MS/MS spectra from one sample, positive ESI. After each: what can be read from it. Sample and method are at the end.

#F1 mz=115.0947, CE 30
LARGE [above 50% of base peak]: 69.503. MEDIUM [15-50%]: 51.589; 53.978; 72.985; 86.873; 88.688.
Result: Best ion formula, uncertain: C6H12NO+. The selected precursor is its M+1 isotope peak. The spectrum may be mixed. tR 13.0 min.

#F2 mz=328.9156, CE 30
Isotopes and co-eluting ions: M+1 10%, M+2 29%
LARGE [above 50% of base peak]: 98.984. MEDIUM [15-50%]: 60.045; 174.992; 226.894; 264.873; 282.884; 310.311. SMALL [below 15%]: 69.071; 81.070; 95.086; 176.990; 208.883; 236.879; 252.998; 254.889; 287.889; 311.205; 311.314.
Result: Likely inorganic or metal-containing ion. (p = 0.80). tR 12.9 min.

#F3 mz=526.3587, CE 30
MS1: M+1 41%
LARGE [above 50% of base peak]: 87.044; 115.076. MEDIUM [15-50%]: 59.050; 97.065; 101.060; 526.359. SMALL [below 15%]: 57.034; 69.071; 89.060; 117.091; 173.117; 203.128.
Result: Ranked ion formulas (unconfirmed): C25H52NO10+ (95% of fragment height). Top candidate: [M+NH4]+ of C25H48O10. Assuming C25H52NO10+: assigned ions: 203.128 C10H19O4+, 173.117 C9H17O3+, 117.091 C6H13O2+, 115.076 C6H11O2+, 101.060 C5H9O2+, 97.065 C6H9O+, 89.060 C4H9O2+, 87.044 C4H7O2+, 69.071 C5H9+, 59.050 C3H7O+, 57.034 C3H5O+. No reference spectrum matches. tR 12.9 min.

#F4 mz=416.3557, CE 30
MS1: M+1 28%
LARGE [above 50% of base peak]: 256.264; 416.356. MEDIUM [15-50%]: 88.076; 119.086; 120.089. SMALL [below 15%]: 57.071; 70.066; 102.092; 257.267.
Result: Fragments with one fitting formula: 119.086 C9H11+, 102.092 C5H12NO+, 88.076 C4H10NO+, 70.066 C4H8N+. Ranked ion formulas (unconfirmed): C24H50NO2S+ (76% of fragment height). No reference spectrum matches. tR 13.0 min.

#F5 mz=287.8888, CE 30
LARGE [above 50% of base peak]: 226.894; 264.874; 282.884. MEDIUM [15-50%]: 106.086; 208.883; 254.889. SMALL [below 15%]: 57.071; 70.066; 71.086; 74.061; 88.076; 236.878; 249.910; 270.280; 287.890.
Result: Likely inorganic or metal-containing ion. (p = 0.80) The spectrum may be mixed. tR 12.9 min.

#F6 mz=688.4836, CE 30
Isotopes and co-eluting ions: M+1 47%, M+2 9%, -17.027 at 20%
LARGE [above 50% of base peak]: 59.050 [C3H7O+]. MEDIUM [15-50%]: 89.060 [C4H9O2+]; 117.091 [C6H13O2+]; 131.070 [C6H11O3+]. SMALL [below 15%]: 57.034 [C3H5O+]; 73.029 [C3H5O2+]; 87.044 [C4H7O2+]; 101.060 [C5H9O2+]; 110.036 [C6H6O2+•]; 115.075 [C6H11O2+]; 133.086 [C6H13O3+]; 149.024 [C8H5O3+]; 175.133 [C9H19O3+]; 177.113 [C8H17O4+]; 193.050 [C10H9O4+]; 206.058; 233.176 [C12H25O4+]; 688.487 [precursor].
Result: Best ion formula, uncertain: C33H70NO13+. (p = 0.63). tR 12.9 min.
Ranked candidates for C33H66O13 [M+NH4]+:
CC(O)COC(C)COC(C)COC(C)COC(C)COC(C)COC(C)COC(C)COC(C)COC(C)COCCC(=O)O 0.40
other 0.60

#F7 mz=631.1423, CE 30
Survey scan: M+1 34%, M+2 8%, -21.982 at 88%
LARGE [above 50% of base peak]: 631.143 [precursor]. MEDIUM [15-50%]: 207.066 [C11H11O4+]; 237.076 [C12H13O5+]. SMALL [below 15%]: 59.050 [C3H7O+]; 73.029 [C3H5O2+]; 87.044 [C4H7O2+]; 89.060 [C4H9O2+]; 101.060 [C5H9O2+]; 110.036; 117.091 [C6H13O2+]; 133.086 [C6H13O3+]; 149.024 [C8H5O3+]; 163.039 [C9H7O3+]; 193.050 [C10H9O4+]; 206.058; 208.069; 399.108 [C21H19O8+]; 429.119 [C22H21O9+].
Result: Ion C31H28NaO13+, likely [M+Na]+ of C31H28O13; structure open. This ion alone may not settle the call. (p = 0.87). tR 13.0 min.

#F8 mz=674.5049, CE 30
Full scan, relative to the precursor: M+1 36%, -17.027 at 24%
LARGE [above 50% of base peak]: 59.050 [C3H7O+]. MEDIUM [15-50%]: 89.060 [C4H9O2+ (piece *COC(C)CO)]; 117.091 [C6H13O2+]; 175.133 [C9H19O3+]. SMALL [below 15%]: 57.034 [C3H5O+]; 73.029 [C3H5O2+]; 87.044 [C4H7O2+]; 101.060 [C5H9O2+]; 110.036; 115.076 [C6H11O2+]; 133.086 [C6H13O3+]; 177.112 [C8H17O4+]; 193.050 [C10H9O4+]; 206.058; 233.175 [C12H25O4+]; 657.479 [C33H69O12+ (NH3 lost)]; 674.506 [precursor].
Result: [M+NH4]+ of C33H68O12, probably PPG (11), CC(O)COC(C)COC(C)COC(C)COC(C)COC(C)COC(C)COC(C)COC(C)COC(C)COC(C)CO. Class: Organooxygen compounds. (p = 0.89). tR 12.9 min.
Ranked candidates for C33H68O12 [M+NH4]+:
PPG (11), CC(O)COC(C)COC(C)COC(C)COC(C)COC(C)COC(C)COC(C)COC(C)COC(C)COC(C)CO 0.89
other 0.11

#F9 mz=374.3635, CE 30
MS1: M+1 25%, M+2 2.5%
LARGE [above 50% of base peak]: 374.363 [precursor]. MEDIUM [15-50%]: 312.327 [C20H42NO+ (C2H6O2 lost)]; 357.279. SMALL [below 15%]: 70.066 [C4H8N+]; 81.070 [C6H9+]; 88.076 [C4H10NO+]; 93.070 [C7H9+]; 95.086 [C7H11+]; 102.092 [C5H12NO+]; 107.086 [C8H11+]; 109.101 [C8H13+]; 121.101 [C9H13+]; 133.101 [C10H13+]; 135.117 [C10H15+]; 147.117 [C11H15+]; 149.133 [C11H17+]; 161.133 [C12H17+]; 175.148 [C13H19+].
Result: The ion is C22H48NO3+. Class: Organonitrogen compounds. A better scan would help confirm this. (p = 0.94). tR 13.0 min.

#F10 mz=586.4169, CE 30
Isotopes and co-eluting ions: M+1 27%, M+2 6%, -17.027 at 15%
LARGE [above 50% of base peak]: 59.050 [C3H7O+]. MEDIUM [15-50%]: 87.044 [C4H7O2+]; 117.091 [C6H13O2+]; 175.133 [C9H19O3+]. SMALL [below 15%]: 57.034 [C3H5O+]; 89.060 [C4H9O2+]; 233.175 [C12H25O4+]; 569.391 [C28H57O11+ (NH3 lost)]; 586.418 [precursor].
Result: Ion C28H60NO11+, likely [M+NH4]+ of C28H56O11; structure open. Class: Organooxygen compounds. (p = 0.83). tR 13.0 min.

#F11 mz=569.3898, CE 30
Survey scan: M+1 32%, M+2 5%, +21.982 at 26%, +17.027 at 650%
LARGE [above 50% of base peak]: 59.050 [C3H7O+]; 87.044 [C4H7O2+]. MEDIUM [15-50%]: 101.060 [C5H9O2+]; 117.091 [C6H13O2+]. SMALL [below 15%]: 57.034 [C3H5O+]; 89.060 [C4H9O2+]; 115.076 [C6H11O2+]; 133.086 [C6H13O3+]; 175.133 [C9H19O3+]; 233.175 [C12H25O4+].
Result: Best ion formula, uncertain: C28H57O11+. (p = 0.53). tR 13.0 min.

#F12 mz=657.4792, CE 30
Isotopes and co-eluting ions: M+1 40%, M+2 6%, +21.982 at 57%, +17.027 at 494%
LARGE [above 50% of base peak]: 59.050 [C3H7O+]. MEDIUM [15-50%]: 89.060 [C4H9O2+ (piece *COC(C)CO)]; 117.091 [C6H13O2+]. SMALL [below 15%]: 57.034 [C3H5O+]; 73.029 [C3H5O2+]; 87.044 [C4H7O2+]; 101.060 [C5H9O2+]; 110.036; 115.076 [C6H11O2+]; 133.086 [C6H13O3+]; 175.133 [C9H19O3+]; 193.050 [C10H9O4+]; 206.058; 233.175 [C12H25O4+].
Result: [M+H]+ of C33H68O12, probably PPG (11), CC(O)COC(C)COC(C)COC(C)COC(C)COC(C)COC(C)COC(C)COC(C)COC(C)COC(C)CO. Class: Organooxygen compounds. (p = 0.87). tR 13.0 min.
Ranked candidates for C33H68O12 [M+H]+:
PPG (11), CC(O)COC(C)COC(C)COC(C)COC(C)COC(C)COC(C)COC(C)COC(C)COC(C)COC(C)CO 0.87
other 0.13

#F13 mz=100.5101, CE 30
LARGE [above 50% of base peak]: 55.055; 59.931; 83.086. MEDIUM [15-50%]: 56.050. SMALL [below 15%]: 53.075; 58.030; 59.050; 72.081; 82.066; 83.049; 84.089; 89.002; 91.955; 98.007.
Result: No confident formula. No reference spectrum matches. The spectrum may be mixed. tR 13.0 min.

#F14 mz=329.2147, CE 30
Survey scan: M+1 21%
LARGE [above 50% of base peak]: 98.984; 311.205 [C18H31O2S+ (H2O lost)]. MEDIUM [15-50%]: 67.055 [C5H7+]; 81.070 [C6H9+]; 87.027 [C4H7S+]; 93.070 [C7H9+]; 95.086 [C7H11+]; 97.011 [C5H5S+]; 157.105 [C9H17S+]; 183.120 [C11H19S+]; 226.894; 264.874; 282.884; 293.194 [C18H29OS+ (2 H2O lost)]; 329.215 [precursor]. SMALL [below 15%]: 99.027 [C5H7S+]; 103.021 [C4H7OS+]; 277.217 [C18H29O2+ (H4OS lost)].
Result: Best ion formula, uncertain: C18H33O3S+. The call may need more than this one scan. (p = 0.52). tR 13.0 min.

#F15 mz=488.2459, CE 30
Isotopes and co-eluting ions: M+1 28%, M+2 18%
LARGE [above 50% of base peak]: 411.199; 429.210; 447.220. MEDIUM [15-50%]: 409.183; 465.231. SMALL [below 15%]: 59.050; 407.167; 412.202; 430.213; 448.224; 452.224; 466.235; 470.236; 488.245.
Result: Ranked ion formulas (unconfirmed): C27H38NO5S+ (70% of fragment height); C18H38N3O12+ (70% of fragment height). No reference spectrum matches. tR 13.0 min.

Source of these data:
MS platform: Thermo Scientific Q Exactive Plus
Accession: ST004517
